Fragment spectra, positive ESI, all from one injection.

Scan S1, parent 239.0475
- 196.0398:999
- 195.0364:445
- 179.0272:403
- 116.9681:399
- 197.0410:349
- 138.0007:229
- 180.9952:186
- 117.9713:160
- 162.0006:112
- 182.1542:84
Likely inorganic or metal-containing ion. This scan alone may not settle the call. Estimated probability 0.78. RT = 87.9 min

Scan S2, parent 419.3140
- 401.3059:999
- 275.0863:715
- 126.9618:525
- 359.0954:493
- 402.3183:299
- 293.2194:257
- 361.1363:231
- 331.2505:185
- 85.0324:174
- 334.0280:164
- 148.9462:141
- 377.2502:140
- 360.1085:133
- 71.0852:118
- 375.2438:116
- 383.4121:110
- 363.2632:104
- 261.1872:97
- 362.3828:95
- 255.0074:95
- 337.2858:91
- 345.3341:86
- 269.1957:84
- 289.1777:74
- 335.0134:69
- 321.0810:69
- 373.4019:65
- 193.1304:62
The ion is C26H43O4+. Much of the strong signal is not assigned to this ion. RT = 88.0 min

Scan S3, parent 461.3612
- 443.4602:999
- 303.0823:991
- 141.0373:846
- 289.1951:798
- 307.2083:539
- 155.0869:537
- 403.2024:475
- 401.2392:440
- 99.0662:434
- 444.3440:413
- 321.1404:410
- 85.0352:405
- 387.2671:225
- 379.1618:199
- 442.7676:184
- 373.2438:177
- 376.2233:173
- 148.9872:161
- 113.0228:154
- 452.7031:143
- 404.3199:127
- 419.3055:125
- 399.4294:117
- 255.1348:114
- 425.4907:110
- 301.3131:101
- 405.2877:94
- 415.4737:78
Tentative composition C29H49O4+. This scan alone may not settle the call. Much of the strong signal is not assigned to this ion. RT = 88.1 min

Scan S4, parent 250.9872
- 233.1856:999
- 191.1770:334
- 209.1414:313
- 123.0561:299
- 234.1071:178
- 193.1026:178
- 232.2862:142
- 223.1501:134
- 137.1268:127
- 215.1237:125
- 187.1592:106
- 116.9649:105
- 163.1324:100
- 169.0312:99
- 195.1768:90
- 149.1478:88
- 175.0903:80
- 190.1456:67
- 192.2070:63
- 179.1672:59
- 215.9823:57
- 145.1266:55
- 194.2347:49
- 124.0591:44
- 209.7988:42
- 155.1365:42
Likely inorganic or metal-containing ion. This scan alone may not settle the call. Estimated probability 0.78. RT = 88.1 min

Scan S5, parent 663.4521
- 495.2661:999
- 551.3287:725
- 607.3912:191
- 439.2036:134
Tentatively Tris(2,4-di-tert-butylphenyl)phosphate, CC(C)(C)c1ccc(OP(=O)(Oc2ccc(C(C)(C)C)cc2C(C)(C)C)Oc2ccc(C(C)(C)C)cc2C(C)(C)C)c(C(C)(C)C)c1 (C42H63O4P, [M+H]+). Class: Organic phosphoric acids and derivatives. Estimated probability 0.54. RT = 88.3 min.
Structure candidates for C42H63O4P [M+H]+, most likely first: Tris(2,4-di-tert-butylphenyl)phosphate, CC(C)(C)c1ccc(OP(=O)(Oc2ccc(C(C)(C)C)cc2C(C)(C)C)Oc2ccc(C(C)(C)C)cc2C(C)(C)C)c(C(C)(C)C)c1, p=0.54; tris(3,5-ditert-butylphenyl) phosphate, CC(C)(C)c1cc(OP(=O)(Oc2cc(C(C)(C)C)cc(C(C)(C)C)c2)Oc2cc(C(C)(C)C)cc(C(C)(C)C)c2)cc(C(C)(C)C)c1, p=0.04; other, p=0.42
Peaks: m/z 439.2036 C26H32O4P+; m/z 495.2661 C30H40O4P+; m/z 551.3287 C34H48O4P+; m/z 607.3912 C38H56O4P+ (C4H8 lost)

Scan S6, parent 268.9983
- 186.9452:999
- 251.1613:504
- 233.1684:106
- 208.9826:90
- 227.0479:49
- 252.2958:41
Reads as salt cluster ion (C6H9O6Na4+). This scan alone may not settle the call. Estimated probability 0.95. RT = 88.4 min

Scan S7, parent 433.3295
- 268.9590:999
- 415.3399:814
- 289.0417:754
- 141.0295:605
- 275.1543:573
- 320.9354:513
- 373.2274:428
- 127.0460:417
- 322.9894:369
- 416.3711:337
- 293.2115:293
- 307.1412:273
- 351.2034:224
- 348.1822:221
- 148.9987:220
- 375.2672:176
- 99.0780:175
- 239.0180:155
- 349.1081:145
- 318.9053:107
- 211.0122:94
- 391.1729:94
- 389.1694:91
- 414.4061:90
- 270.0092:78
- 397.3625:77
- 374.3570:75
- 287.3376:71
Tentative composition C27H45O4+. Much of the strong signal is not assigned to this ion. RT = 88.5 min

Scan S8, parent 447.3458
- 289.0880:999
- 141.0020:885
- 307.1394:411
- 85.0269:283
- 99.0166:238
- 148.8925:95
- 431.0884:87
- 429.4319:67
Tentative composition C28H47O4+. This scan alone may not settle the call. Much of the strong signal is not assigned to this ion. RT = 88.6 min

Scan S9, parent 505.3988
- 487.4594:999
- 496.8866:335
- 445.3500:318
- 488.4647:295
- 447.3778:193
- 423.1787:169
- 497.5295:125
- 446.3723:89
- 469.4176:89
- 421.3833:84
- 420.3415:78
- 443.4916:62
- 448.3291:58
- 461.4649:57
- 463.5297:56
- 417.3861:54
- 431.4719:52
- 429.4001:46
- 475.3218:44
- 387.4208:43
Tentative composition C30H53N2O4+. This scan alone may not settle the call. Much of the strong signal is not assigned to this ion. RT = 88.7 min

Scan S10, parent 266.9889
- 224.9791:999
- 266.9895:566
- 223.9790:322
Likely inorganic or metal-containing ion. Estimated probability 0.80. RT = 88.7 min

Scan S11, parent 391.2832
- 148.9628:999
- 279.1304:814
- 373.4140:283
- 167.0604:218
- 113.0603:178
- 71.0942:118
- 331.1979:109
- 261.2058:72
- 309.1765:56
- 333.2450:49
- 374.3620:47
Tentative composition C24H39O4+. Much of the strong signal is not assigned to this ion. RT = 88.7 min

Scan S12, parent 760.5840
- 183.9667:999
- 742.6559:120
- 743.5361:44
Tentative composition C42H83NO8P+. This scan alone may not settle the call. Much of the strong signal is not assigned to this ion. RT = 88.8 min

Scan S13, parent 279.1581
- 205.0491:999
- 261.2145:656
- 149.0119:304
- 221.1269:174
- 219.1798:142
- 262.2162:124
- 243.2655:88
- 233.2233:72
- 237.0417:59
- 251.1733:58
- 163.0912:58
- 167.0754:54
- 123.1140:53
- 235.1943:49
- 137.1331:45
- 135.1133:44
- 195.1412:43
The ion is C16H23O4+. This scan alone may not settle the call. Much of the strong signal is not assigned to this ion. RT = 88.8 min

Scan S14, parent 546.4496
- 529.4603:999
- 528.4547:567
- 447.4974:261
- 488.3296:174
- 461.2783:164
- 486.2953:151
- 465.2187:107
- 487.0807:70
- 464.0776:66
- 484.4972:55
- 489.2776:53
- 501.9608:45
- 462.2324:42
Tentative composition C34H60NO4+. This scan alone may not settle the call. Much of the strong signal is not assigned to this ion. RT = 88.8 min

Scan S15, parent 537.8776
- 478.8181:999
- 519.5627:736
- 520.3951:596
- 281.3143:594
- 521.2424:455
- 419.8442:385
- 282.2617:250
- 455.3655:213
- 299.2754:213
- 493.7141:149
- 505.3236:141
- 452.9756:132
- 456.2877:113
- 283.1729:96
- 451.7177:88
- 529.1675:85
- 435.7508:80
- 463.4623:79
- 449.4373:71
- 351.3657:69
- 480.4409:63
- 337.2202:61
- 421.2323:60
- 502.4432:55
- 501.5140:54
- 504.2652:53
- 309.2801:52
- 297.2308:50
Likely inorganic or metal-containing ion. This scan alone may not settle the call. Estimated probability 0.78. RT = 88.9 min

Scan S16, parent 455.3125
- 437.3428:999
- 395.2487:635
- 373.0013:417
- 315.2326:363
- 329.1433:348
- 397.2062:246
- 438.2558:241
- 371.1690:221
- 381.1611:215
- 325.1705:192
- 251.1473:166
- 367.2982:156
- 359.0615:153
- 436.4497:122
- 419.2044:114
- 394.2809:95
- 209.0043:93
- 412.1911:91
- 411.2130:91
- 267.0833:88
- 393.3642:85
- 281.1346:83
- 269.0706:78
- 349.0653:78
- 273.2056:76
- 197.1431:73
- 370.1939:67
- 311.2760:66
Tentative composition C27H44NaO4+. This scan alone may not settle the call. RT = 88.9 min

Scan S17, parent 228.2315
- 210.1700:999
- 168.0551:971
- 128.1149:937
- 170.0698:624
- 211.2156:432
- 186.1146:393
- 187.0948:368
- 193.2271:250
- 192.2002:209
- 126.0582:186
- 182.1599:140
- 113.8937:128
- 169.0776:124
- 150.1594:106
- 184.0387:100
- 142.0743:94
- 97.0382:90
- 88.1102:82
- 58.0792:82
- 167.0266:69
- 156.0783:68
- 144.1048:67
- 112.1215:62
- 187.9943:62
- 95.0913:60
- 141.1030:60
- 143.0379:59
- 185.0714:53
Tentative composition C14H30NO+. Much of the strong signal is not assigned to this ion. RT = 88.9 min

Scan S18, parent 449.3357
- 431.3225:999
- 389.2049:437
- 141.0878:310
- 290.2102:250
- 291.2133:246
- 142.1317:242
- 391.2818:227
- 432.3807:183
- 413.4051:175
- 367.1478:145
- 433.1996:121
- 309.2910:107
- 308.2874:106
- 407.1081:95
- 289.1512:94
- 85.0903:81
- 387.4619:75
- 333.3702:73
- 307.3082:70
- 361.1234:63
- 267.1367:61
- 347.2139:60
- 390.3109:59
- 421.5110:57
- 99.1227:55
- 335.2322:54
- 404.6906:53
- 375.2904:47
Tentative composition C26H45N2O4+. This scan alone may not settle the call. RT = 89.0 min

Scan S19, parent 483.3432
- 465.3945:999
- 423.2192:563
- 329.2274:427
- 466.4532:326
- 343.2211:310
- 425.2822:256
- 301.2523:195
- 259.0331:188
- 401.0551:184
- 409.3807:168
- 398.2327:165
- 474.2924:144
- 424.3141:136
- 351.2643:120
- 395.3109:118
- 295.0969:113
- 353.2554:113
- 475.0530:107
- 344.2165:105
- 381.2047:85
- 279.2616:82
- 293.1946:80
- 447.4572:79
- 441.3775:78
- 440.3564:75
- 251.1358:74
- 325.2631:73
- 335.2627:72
Tentative composition C29H48NaO4+. Another ion of the same compound would help confirm this. RT = 89.0 min

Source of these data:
Organism or sample type: Homo sapiens
Acquired on: LTQ Orbitrap Velos
Run details: treatment: MERS-CoV expressing RFP infection; time: 12 hours; material: Calu-3 2B4 cells; method: lipidomics, positive mode
Title: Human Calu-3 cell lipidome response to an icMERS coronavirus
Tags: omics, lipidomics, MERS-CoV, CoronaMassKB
